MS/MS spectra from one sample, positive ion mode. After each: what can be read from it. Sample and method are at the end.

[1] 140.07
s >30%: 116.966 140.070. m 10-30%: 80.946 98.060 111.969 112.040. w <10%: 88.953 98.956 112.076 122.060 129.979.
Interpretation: Low-mass fragments fit 112.040 C5H6NO2+, 98.060 C5H8NO+. It comes off at 1.2 min.

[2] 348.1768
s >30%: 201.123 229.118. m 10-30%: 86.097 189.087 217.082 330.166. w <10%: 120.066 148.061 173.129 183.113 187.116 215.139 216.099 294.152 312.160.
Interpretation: Low-mass fragments fit 120.066 C4H10NO3+, 86.097 C5H12N+. It comes off at 1.2 min.

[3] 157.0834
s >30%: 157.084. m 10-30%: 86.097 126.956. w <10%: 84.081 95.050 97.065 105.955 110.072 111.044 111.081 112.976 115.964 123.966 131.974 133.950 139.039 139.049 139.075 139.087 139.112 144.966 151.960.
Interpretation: Low-mass fragments fit 111.044 C6H7O2+, 84.081 C5H10N+. Possible markers: 84.081 (lysine or pipecolate immonium). It comes off at 1.3 min.

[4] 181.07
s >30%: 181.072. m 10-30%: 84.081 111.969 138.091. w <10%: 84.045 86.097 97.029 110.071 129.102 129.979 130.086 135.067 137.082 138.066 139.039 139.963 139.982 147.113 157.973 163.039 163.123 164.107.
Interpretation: Low-mass fragments fit 138.066 C6H8N3O+, 130.086 C6H12NO2+, 84.045 C4H6NO+. It comes off at 1.3 min.

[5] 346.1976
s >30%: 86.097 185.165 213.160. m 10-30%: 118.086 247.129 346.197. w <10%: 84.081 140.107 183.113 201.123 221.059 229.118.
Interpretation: Low-mass fragments fit 118.086 C5H12NO2+, 86.097 C5H12N+. Possible markers: 86.097 (leucine or isoleucine immonium). It comes off at 1.4 min.

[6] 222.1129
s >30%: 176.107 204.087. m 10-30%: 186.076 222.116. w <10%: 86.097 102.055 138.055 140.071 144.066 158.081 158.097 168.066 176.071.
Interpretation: Low-mass fragments fit 158.097 C11H12N+, 138.055 C7H8NO2+. It comes off at 1.4 min.

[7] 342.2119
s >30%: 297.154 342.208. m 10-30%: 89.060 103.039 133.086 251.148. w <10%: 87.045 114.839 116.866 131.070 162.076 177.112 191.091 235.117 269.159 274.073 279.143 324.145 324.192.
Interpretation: Low-mass fragments fit 133.086 C6H13O3+, 103.039 C4H7O3+, 89.060 C4H9O2+. It comes off at 1.4 min.

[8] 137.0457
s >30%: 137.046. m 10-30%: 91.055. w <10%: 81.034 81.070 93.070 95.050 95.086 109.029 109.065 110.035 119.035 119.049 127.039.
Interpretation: Low-mass fragments fit 109.029 C6H5O2+, 95.050 C6H7O+, 91.055 C7H7+. Possible markers: 91.055 (benzyl or tropylium). It comes off at 1.4 min.

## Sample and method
Species: Homo sapiens
Acquired on: Q Exactive
Study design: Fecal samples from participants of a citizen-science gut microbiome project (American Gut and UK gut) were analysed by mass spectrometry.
Sample metadata: method: Q Exactive; material: feces
Dataset: AMG SeedGrant
MassIVE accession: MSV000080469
